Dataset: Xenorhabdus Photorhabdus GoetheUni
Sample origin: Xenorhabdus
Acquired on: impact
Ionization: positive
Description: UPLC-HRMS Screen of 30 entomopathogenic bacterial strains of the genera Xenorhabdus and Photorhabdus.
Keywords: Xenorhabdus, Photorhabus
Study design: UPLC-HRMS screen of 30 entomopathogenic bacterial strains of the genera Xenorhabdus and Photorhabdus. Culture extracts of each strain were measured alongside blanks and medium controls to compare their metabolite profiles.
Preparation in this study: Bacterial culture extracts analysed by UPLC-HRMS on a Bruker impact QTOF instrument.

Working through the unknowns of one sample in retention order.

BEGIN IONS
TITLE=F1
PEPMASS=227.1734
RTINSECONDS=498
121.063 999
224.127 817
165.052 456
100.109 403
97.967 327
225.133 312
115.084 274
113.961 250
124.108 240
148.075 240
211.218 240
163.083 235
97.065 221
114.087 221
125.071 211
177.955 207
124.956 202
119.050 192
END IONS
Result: Tentative composition C12H23N2O2+. This spectrum alone may not be enough to confirm it. Much of the strong signal is not assigned to this ion.

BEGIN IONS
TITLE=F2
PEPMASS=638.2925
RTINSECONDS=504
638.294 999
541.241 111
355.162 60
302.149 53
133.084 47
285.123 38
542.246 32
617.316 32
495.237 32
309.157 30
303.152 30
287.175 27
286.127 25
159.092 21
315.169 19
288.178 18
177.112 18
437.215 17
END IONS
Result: Tentative composition C34H41N5NaO6+.
Peak formulas, by exact mass: 159.092: C10H11N2+; 638.294: precursor

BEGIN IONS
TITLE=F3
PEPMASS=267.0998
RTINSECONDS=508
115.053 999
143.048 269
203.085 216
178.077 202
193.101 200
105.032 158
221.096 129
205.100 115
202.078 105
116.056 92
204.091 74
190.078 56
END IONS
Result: Tentative composition C17H15O3+. This scan alone may not settle the call.
Peak formulas, by exact mass: 105.032: C7H5O+; 115.053: C9H7+; 143.048: C10H7O+; 193.101: C15H13+ (loss of C2H2O3); 203.085: C16H11+ (loss of CH2O2 + H2O); 205.100: C16H13+ (loss of CH2O3); 221.096: C16H13O+ (loss of CH2O2)

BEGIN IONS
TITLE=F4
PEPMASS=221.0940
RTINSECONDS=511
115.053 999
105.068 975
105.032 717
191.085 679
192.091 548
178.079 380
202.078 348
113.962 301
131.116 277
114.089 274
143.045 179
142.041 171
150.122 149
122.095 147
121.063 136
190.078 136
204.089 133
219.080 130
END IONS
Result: Tentative composition C16H13O+.
Peak formulas, by exact mass: 105.032: C7H5O+; 105.068: C8H9+; 115.053: C9H7+; 121.063: C8H9O+; 191.085: C15H11+ (loss of CH2O)
Ranked candidates for C16H12O [M+H]+: 2,5-diphenylfuran, c1ccc(-c2ccc(-c3ccccc3)o2)cc1, p=24%; 2,4-diphenylfuran, c1ccc(-c2coc(-c3ccccc3)c2)cc1, p=4%; something else, p=72%

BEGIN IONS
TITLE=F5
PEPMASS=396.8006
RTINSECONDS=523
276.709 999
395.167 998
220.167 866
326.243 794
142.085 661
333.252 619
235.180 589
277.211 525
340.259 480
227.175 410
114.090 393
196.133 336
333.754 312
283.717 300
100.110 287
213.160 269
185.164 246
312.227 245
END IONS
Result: Low-mass fragments fit 100.110 C6H14N+.

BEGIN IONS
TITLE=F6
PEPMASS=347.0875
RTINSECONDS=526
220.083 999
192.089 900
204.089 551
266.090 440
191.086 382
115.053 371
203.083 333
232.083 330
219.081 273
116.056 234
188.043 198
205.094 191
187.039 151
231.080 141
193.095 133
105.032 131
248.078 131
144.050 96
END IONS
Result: Tentative composition C19H16NaO5+.
Peak formulas, by exact mass: 105.032: C7H5O+; 115.053: C9H7+; 187.039: C11H7O3+; 191.086: C15H11+; 219.081: C16H11O+; 231.080: C17H11O+

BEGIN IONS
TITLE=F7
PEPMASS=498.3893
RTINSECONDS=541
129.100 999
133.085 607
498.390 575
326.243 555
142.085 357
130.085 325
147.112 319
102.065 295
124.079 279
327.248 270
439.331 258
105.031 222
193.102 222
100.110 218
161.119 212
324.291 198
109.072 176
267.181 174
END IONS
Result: Ion C27H52N3O5+, likely [M+H]+ of C27H51N3O5; structure open. This scan alone may not settle the call.
Peak formulas, by exact mass: 100.110: C6H14N+; 102.065: C3H8N3O+; 130.085: C6H12NO2+; 142.085: C7H12NO2+; 147.112: C6H15N2O2+; 267.181: C18H23N2+; 326.243: C17H32N3O3+; 498.390: precursor

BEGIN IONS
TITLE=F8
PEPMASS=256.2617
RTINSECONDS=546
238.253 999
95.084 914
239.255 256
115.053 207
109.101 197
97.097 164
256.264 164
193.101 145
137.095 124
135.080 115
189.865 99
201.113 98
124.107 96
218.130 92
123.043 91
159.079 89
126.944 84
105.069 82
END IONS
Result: Ion C16H34NO+, likely [M+H]+ of C16H33NO; structure open.
Peak formulas, by exact mass: 95.084: C7H11+; 109.101: C8H13+; 238.253: C16H32N+ (loss of H2O); 256.264: precursor

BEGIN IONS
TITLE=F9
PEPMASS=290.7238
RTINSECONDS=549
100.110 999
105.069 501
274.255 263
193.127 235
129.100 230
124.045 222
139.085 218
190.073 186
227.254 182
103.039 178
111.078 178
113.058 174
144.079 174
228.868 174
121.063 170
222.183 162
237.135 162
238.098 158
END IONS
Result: Unknown.

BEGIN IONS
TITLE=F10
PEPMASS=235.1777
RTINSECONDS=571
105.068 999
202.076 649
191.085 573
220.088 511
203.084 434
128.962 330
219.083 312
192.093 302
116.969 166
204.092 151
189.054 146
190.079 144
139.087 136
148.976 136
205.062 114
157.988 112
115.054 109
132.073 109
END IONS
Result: Unknown.

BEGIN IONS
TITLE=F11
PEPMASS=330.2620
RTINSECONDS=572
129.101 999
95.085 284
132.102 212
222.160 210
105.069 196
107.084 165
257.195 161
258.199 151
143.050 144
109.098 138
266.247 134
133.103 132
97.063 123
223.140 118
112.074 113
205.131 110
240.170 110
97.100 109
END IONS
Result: Tentative composition C18H36NO4+.
Peak formulas, by exact mass: 95.085: C7H11+; 97.063: C6H9O+; 97.100: C7H13+; 105.069: C8H9+; 107.084: C8H11+; 109.098: C8H13+; 112.074: C6H10NO+; 132.102: C6H14NO2+; 266.247: C17H32NO+ (loss of CH2O2 + H2O)

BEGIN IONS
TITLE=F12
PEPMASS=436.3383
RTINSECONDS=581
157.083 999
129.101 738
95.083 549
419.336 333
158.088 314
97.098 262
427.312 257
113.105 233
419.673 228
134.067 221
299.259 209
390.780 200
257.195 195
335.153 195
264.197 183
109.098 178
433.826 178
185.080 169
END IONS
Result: Low-mass fragments fit 113.105 C6H13N2+.

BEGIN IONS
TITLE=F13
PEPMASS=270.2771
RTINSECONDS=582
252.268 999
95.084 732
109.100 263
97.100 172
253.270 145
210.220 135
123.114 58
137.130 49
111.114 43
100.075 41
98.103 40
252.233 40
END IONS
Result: Tentative composition C17H36NO+. This scan alone may not settle the call.
Peak formulas, by exact mass: 95.084: C7H11+; 97.100: C7H13+; 100.075: C5H10NO+; 109.100: C8H13+; 111.114: C8H15+; 123.114: C9H15+; 137.130: C10H17+; 210.220: C14H28N+ (loss of C3H8O); 252.268: C17H34N+ (loss of H2O)

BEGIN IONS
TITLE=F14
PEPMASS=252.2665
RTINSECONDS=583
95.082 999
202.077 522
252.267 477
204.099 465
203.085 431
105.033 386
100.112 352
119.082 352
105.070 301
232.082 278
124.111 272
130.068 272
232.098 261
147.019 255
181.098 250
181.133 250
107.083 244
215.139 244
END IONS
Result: Tentative composition C17H34N+. This scan alone may not settle the call. Much of the strong signal is not assigned to this ion.

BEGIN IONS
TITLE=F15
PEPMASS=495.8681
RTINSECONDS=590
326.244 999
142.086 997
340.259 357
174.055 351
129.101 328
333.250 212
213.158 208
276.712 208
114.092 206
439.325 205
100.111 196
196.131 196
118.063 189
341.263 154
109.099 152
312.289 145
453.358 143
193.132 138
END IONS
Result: Low-mass fragments fit 114.092 C6H12NO+, 100.111 C6H14N+.

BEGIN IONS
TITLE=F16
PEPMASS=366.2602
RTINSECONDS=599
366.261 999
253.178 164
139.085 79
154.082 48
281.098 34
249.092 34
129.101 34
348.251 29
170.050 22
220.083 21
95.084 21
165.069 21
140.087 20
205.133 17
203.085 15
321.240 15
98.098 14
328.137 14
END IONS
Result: Tentative composition C19H37NNaO4+. This ion alone may not settle the call.

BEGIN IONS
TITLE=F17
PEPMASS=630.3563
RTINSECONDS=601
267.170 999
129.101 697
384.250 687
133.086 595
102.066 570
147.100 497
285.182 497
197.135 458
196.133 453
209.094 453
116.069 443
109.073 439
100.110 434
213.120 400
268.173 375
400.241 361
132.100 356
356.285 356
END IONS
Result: Low-mass fragments fit 116.069 C5H10NO2+, 100.110 C6H14N+.

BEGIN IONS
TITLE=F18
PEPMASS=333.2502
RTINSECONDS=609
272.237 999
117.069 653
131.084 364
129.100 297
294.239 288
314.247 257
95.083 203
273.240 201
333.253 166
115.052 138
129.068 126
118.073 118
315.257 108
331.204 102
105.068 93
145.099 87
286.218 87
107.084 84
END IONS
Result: Tentative formulas, best first: C20H33N2O2+ 0.24.

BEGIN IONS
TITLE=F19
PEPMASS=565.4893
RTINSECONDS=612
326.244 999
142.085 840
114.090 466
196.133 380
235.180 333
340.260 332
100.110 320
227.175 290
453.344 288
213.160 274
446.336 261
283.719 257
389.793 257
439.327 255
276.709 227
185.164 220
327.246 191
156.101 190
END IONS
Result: Low-mass fragments fit 100.110 C6H14N+. Tentative formulas, best first: C34H65N2O4+ 0.08.

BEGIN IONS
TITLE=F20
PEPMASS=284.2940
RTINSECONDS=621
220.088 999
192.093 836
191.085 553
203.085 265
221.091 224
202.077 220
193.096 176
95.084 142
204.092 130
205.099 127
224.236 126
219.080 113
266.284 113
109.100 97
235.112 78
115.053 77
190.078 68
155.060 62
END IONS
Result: Tentative composition C18H38NO+. This scan alone may not settle the call. Much of the strong signal is not assigned to this ion.

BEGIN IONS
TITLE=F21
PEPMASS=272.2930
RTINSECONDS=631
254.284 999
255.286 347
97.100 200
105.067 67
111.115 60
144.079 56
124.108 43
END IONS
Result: Ion C17H38NO+, likely [M+H]+ of C17H37NO; structure open. This scan alone may not settle the call.
Peak formulas, by exact mass: 97.100: C7H13+; 111.115: C8H15+; 254.284: C17H36N+ (loss of H2O)

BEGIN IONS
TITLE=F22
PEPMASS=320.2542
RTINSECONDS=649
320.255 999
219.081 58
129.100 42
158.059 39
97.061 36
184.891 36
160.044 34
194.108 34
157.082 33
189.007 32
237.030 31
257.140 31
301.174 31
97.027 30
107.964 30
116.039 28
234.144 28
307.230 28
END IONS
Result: The ion is C18H35NNaO2+. This ion alone may not settle the call.

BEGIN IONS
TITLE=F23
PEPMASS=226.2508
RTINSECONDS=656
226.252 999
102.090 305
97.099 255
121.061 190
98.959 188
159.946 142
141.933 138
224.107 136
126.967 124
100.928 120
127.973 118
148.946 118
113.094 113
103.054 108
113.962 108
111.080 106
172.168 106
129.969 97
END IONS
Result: Tentative composition C15H32N+. This scan alone may not settle the call. Much of the strong signal is not assigned to this ion.

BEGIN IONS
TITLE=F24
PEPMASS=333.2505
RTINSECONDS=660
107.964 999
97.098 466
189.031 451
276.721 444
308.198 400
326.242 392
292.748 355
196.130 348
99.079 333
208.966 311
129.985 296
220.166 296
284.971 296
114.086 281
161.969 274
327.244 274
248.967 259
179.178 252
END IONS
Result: No annotation.

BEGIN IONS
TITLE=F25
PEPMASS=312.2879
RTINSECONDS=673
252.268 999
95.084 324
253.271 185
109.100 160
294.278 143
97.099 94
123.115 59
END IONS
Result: Tentative composition C19H38NO2+. This scan alone may not settle the call.
Peak formulas, by exact mass: 95.084: C7H11+; 97.099: C7H13+; 109.100: C8H13+; 123.115: C9H15+; 252.268: C17H34N+ (loss of C2H4O2); 294.278: C19H36NO+ (loss of H2O)
